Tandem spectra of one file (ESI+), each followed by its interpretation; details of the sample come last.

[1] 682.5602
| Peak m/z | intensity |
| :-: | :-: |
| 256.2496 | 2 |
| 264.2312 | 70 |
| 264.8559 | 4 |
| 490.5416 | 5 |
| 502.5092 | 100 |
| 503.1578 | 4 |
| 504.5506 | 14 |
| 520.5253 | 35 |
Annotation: Likely inorganic or metal-containing ion. Confidence 0.80. Retention time: 38.4 min.

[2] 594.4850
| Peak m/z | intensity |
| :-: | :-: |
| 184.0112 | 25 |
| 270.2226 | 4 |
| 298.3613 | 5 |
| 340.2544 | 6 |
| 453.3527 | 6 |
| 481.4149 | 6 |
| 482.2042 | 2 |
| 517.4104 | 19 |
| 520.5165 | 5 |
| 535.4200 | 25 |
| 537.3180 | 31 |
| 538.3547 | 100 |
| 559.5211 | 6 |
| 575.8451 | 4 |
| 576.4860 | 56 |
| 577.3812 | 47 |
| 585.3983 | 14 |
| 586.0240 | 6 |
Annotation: Composition C32H69NO6P+; not identified further. A better scan would help confirm this. Some main peaks are unassigned, so the spectrum may be mixed. Retention time: 36.0 min.

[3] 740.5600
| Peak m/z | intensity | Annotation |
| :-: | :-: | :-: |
| 184.0585 | 70 |  |
| 557.4921 | 4 | C37H65O3+ |
| 597.5312 | 8 |  |
| 598.5555 | 11 | C40H72NO2+ |
| 599.5342 | 100 |  |
| 681.4766 | 21 |  |
| 722.7263 | 2 |  |
| 723.4410 | 7 |  |
Annotation: A weak lead: PC O-34:4, C42H78NO7P, [M+H]+. A better scan would help confirm this. Confidence 0.68. Retention time: 36.2 min.

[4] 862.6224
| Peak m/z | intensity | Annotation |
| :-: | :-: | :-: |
| 183.8789 | 2 |  |
| 520.5125 | 32 |  |
| 538.5011 | 9 |  |
| 651.6417 | 2 |  |
| 677.5639 | 10 |  |
| 682.5615 | 12 | C40H76NO7+ |
| 700.6121 | 11 |  |
| 747.5652 | 2 |  |
| 775.4794 | 8 |  |
| 803.6190 | 5 |  |
| 844.6179 | 100 | C46H86NO12+ |
| 845.6531 | 4 |  |
Annotation: A weak lead: Hex2Cer 34:1;O2, C46H87NO13, [M+H]+. A better scan would help confirm this. Confidence 0.69. Retention time: 36.1 min.

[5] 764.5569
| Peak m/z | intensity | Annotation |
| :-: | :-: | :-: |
| 183.9995 | 100 | C3H7NO6P+ |
| 480.3503 | 3 |  |
| 524.3386 | 11 |  |
| 623.5115 | 64 |  |
Annotation: A weak lead: PC 36:4, C44H80NO8P, [M+H-H2O]+. A better scan would help confirm this. Confidence 0.65. Retention time: 37.7 min.

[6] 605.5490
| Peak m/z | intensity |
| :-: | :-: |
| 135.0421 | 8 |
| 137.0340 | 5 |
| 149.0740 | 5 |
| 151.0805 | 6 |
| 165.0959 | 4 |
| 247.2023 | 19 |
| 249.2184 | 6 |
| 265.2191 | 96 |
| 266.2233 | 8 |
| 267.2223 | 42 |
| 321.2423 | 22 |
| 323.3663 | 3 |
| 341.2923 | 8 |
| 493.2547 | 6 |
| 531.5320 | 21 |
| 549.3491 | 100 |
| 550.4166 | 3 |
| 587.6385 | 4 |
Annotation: Composition C39H73O4+; not identified further. A better scan would help confirm this. Some main peaks are unassigned, so the spectrum may be mixed. Retention time: 36.5 min.

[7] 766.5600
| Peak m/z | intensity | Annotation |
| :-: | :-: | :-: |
| 184.0123 | 18 |  |
| 185.0097 | 2 |  |
| 583.5075 | 9 | C39H67O3+ |
| 623.4449 | 34 |  |
| 624.5294 | 10 | C34H75NO6P+ |
| 625.5385 | 100 | C38H73O6+ |
| 626.1838 | 5 |  |
| 707.4908 | 43 |  |
| 710.6143 | 3 |  |
| 748.5303 | 3 |  |
Annotation: Tentative composition C40H81NO10P+. A better scan would help confirm this. Confidence 0.64. Retention time: 36.1 min.

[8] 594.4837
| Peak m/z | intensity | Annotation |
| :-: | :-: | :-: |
| 184.0126 | 55 |  |
| 340.3078 | 5 |  |
| 356.3201 | 6 |  |
| 411.4525 | 4 |  |
| 427.4756 | 4 |  |
| 454.2546 | 5 |  |
| 459.3673 | 9 |  |
| 517.4836 | 24 |  |
| 534.5411 | 6 |  |
| 535.4482 | 37 | C30H64O5P+ |
| 537.3777 | 7 |  |
| 538.4568 | 44 | C29H65NO5P+ |
| 539.1791 | 9 |  |
| 549.5131 | 5 |  |
| 576.4999 | 86 |  |
| 577.4579 | 100 | C32H66O6P+ |
| 585.7247 | 55 |  |
| 586.5510 | 13 |  |
Annotation: Likely formula C32H68NO6P ([M+H]+, ion C32H69NO6P+). Class: Glycerophospholipids. A better scan would help confirm this. Confidence 0.91. Retention time: 37.0 min.

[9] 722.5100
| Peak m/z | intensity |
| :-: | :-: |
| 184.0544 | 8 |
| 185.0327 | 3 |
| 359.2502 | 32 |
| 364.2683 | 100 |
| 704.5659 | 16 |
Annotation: Tentative composition C41H73NO7P+. Retention time: 39.6 min.

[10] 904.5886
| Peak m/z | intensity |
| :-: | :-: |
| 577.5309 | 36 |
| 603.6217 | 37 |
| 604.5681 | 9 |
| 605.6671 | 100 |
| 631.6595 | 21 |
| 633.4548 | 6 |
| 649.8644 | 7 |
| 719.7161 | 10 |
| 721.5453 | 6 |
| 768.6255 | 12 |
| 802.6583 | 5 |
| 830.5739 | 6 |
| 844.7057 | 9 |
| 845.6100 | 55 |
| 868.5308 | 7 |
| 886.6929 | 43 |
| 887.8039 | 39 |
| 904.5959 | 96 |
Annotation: Tentative composition C47H87NO13P+. Some main peaks are unassigned, so the spectrum may be mixed. Retention time: 36.3 min.

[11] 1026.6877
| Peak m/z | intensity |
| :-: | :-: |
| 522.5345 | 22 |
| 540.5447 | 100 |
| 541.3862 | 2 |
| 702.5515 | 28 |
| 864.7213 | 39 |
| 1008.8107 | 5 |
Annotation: Tentative composition C52H100NO18+. A better scan would help confirm this. Some main peaks are unassigned, so the spectrum may be mixed. Retention time: 37.2 min.

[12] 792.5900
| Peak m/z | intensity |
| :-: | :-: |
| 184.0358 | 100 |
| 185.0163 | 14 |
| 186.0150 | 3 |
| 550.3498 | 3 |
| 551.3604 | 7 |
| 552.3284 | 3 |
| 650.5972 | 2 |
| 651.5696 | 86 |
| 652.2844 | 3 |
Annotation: Tentative composition C46H83NO7P+. Retention time: 39.9 min.

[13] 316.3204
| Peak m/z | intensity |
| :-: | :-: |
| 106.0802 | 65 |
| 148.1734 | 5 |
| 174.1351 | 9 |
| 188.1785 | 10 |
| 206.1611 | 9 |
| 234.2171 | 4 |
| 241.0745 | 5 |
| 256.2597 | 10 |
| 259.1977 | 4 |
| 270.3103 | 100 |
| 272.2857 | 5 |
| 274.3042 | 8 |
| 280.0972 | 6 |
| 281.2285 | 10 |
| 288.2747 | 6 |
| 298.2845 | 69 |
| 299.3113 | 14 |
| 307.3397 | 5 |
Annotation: Tentative composition C19H42NO2+. Retention time: 36.4 min.

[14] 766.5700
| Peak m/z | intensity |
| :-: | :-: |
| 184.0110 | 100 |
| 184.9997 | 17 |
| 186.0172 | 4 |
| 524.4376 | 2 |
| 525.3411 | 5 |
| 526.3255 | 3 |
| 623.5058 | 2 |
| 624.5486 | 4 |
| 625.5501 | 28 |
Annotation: Tentative composition C44H81NO7P+. A better scan would help confirm this. Some main peaks are unassigned, so the spectrum may be mixed. Retention time: 37.4 min.

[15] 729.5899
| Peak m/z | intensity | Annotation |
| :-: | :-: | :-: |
| 184.0426 | 100 |  |
| 546.5007 | 3 |  |
| 588.5463 | 11 | C35H75NO3P+ |
| 669.4770 | 6 |  |
| 670.4990 | 23 |  |
| 711.6500 | 15 |  |
Annotation: Likely formula C41H81N2O6P ([M+H]+, ion C41H82N2O6P+). A better scan would help confirm this. Confidence 0.80. Retention time: 37.7 min.

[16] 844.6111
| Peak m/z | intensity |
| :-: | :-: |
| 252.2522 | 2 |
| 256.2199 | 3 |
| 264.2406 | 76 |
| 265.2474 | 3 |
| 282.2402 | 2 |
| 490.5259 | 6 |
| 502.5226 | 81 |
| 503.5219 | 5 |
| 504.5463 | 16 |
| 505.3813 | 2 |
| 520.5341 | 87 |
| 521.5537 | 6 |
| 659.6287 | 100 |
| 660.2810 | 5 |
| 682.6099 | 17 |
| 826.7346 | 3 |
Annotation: Composition C46H86NO12+; not identified further. A better scan would help confirm this. Retention time: 36.4 min.

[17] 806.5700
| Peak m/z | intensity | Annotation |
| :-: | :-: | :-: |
| 184.0233 | 100 | C7H6NO5+ |
| 622.5093 | 4 |  |
| 623.5486 | 3 |  |
| 745.5207 | 2 |  |
| 746.5111 | 30 | C43H73NO7P+ |
| 747.5128 | 14 |  |
Annotation: Likely formula C46H80NO8P ([M+H]+, ion C46H81NO8P+). Confidence 0.70. Retention time: 38.1 min.

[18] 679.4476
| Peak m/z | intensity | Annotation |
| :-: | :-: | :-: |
| 184.0731 | 20 |  |
| 185.0766 | 2 |  |
| 455.1975 | 16 | C26H32O5P+ |
| 511.2604 | 100 | C30H40O5P+ |
| 567.3226 | 66 | C34H48O5P+ |
| 623.3851 | 22 | C38H56O5P+ |
| 679.4476 | 2 | C42H64O5P+ (precursor) |
Annotation: Likely formula C42H63O5P ([M+H]+, ion C42H64O5P+). Class: Organic phosphoric acids and derivatives. Confidence 0.81. Retention time: 37.3 min.

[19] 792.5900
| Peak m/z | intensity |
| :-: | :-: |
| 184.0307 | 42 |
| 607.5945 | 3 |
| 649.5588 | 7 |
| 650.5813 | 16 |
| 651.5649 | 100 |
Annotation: Tentative composition C46H83NO7P+. A better scan would help confirm this. Confidence 0.71. Retention time: 38.8 min.

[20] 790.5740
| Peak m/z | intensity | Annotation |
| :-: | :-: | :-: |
| 184.0647 | 100 |  |
| 480.4570 | 3 |  |
| 550.3729 | 15 |  |
| 605.6022 | 15 | C44H77+ |
| 649.5788 | 58 |  |
Annotation: Likely the lipid PC O-38:7 (C46H80NO7P, [M+H]+). Confidence 0.74. Retention time: 39.6 min.

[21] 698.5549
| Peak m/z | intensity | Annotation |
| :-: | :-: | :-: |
| 264.2388 | 6 |  |
| 506.5171 | 6 |  |
| 518.5059 | 100 |  |
| 519.1687 | 4 |  |
| 520.5453 | 14 | C35H70NO+ |
| 536.5065 | 35 |  |
Annotation: Tentative composition C40H76NO8+. A better scan would help confirm this. Confidence 0.71. Retention time: 37.4 min.

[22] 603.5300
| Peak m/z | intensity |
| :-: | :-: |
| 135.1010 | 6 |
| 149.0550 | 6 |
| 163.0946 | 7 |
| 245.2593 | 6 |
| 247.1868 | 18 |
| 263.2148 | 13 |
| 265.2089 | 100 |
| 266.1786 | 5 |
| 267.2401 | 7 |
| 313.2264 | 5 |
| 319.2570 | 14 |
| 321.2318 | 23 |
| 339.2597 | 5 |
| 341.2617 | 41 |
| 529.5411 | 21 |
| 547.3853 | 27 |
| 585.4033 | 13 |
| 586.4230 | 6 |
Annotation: Composition C39H71O4+; not identified further. A better scan would help confirm this. Some main peaks are unassigned, so the spectrum may be mixed. Retention time: 36.5 min.

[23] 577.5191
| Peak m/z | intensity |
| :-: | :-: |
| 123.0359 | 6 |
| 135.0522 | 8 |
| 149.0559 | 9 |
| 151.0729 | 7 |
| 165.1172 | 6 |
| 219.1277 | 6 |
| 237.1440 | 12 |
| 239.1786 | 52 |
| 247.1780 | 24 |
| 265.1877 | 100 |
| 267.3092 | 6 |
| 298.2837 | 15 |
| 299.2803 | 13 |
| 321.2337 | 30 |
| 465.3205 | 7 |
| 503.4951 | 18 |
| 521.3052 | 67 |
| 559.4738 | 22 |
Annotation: Composition C37H69O4+; not identified further. A better scan would help confirm this. Some main peaks are unassigned, so the spectrum may be mixed. Retention time: 36.2 min.

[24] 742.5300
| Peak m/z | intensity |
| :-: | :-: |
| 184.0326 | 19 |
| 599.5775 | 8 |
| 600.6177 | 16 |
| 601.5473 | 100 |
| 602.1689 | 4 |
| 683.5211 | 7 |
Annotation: Tentative composition C39H78NNaO8P+. A better scan would help confirm this. Confidence 0.59. Retention time: 39.5 min.

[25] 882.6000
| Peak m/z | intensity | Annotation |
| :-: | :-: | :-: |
| 184.0131 | 100 |  |
| 184.9411 | 3 |  |
| 283.0719 | 6 | C13H16O5P+ |
| 568.4346 | 3 |  |
| 572.5037 | 2 |  |
| 621.5166 | 10 |  |
| 622.5404 | 23 | C38H72NO5+ |
| 664.6309 | 3 |  |
| 683.6724 | 4 |  |
| 697.5928 | 7 |  |
| 704.6105 | 4 |  |
| 741.7452 | 3 |  |
| 765.7167 | 2 |  |
| 795.6616 | 5 |  |
| 808.5581 | 3 |  |
| 846.7041 | 3 |  |
| 864.6841 | 27 |  |
| 865.5767 | 5 | C52H82O8P+ |
Annotation: Tentative composition C52H85NO8P+. Confidence 0.53. Retention time: 36.5 min.

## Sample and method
Species: Homo sapiens
MS platform: LTQ Orbitrap Velos
Preparation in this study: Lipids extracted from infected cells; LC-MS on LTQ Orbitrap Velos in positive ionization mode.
Run details: time: 72 h post-infection; treatment: mock infection; strain: 2B4; dose: MOI 5; material: cells; method: lipidomics, positive ionization, LTQ Orbitrap Velos
Study: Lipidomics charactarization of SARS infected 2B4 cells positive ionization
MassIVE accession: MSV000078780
